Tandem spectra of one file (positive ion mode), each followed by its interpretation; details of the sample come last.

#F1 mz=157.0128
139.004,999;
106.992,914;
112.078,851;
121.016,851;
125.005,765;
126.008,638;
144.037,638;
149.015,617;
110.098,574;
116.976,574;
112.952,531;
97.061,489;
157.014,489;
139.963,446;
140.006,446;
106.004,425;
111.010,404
Tentative composition C6H5O5+. Another ion of the same compound would help confirm this. It comes off at 25 s.

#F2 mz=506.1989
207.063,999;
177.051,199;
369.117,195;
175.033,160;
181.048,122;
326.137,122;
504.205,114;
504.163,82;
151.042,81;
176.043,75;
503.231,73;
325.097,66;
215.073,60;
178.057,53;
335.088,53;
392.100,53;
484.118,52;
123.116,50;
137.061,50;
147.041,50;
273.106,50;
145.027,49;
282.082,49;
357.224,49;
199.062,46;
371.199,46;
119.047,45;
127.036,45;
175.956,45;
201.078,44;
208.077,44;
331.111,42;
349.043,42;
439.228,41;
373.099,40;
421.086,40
C25H32NO10+; most likely C25H31NO10 as [M+H]+. No structure assigned. This scan alone may not settle the call. (p = 0.76). It comes off at 134 s.
Peaks: 369.117 = C17H21O9+; 326.137 = C19H20NO4+; 282.082 = C9H16NO9+; 215.073 = C6H15O8+; 207.063 = C11H11O4+; 181.048 = C9H9O4+; 145.027 = C9H5O2+; 123.116 = C9H15+; 119.047 = C8H7O+

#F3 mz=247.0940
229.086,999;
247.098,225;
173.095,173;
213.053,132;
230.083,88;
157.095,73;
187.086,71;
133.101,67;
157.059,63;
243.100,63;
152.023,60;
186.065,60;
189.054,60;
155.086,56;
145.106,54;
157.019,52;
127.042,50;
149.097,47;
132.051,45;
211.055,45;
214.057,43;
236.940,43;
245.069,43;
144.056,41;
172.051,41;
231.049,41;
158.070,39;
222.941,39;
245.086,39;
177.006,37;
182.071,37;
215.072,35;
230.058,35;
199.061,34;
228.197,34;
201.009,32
C14H15O4+; most likely C14H14O4 as [M+H]+. No structure assigned. This scan alone may not settle the call. (p = 0.76). It comes off at 190 s.
Possible structures for C14H14O4 [M+H]+ (probability): Aegelinol, CC1(C)Oc2cc3oc(=O)ccc3cc2CC1O: 6%; Torachrysone, COc1cc(O)c2c(O)c(C(C)=O)c(C)cc2c1: 5%; Marmesin, CC(C)(O)C1Cc2cc3ccc(=O)oc3cc2O1: 3%; something else: 86%
Peaks: 229.086 = C14H13O3+ loss of H2O; 213.053 = C13H9O3+ loss of CH6O; 189.054 = C11H9O3+ loss of C3H6O; 173.095 = C12H13O+ loss of C2H2O3; 133.101 = C10H13+

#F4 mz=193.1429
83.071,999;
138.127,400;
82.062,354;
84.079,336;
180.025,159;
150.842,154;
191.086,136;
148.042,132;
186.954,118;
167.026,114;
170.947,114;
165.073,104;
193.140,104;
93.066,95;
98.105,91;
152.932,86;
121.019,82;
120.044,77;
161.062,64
Small ions: 138.127 C9H16N+, 84.079 C5H10N+. It comes off at 305 s.

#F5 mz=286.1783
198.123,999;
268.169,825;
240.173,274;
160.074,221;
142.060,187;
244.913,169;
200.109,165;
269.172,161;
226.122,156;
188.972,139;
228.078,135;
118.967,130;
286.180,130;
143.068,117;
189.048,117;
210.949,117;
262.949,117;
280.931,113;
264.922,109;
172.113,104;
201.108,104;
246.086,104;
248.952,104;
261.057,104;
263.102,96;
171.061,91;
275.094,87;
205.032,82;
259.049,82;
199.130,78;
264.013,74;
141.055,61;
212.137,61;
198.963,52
Tentative composition C18H24NO2+. This scan alone may not settle the call. Some main peaks are unassigned, so the spectrum may be mixed. It comes off at 355 s.

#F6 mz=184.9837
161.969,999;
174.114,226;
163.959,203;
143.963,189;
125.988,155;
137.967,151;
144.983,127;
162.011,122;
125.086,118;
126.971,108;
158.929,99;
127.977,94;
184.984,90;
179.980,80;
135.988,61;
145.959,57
Likely inorganic or metal-containing ion. This scan alone may not settle the call. (p = 0.72). It comes off at 623 s.

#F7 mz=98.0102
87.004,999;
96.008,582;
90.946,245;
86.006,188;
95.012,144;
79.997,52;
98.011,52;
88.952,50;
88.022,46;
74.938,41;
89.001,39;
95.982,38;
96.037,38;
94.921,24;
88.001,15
Unknown. It comes off at 902 s.

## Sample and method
Sample origin: Citrus sinensis
MS platform: maXis 4G
Preparation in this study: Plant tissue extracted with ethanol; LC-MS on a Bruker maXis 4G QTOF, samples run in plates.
Material: Roots
Strain: Temple
Genotype: rootstock: Cleopatra Mandarin
Hlb disease rating: 3
Study: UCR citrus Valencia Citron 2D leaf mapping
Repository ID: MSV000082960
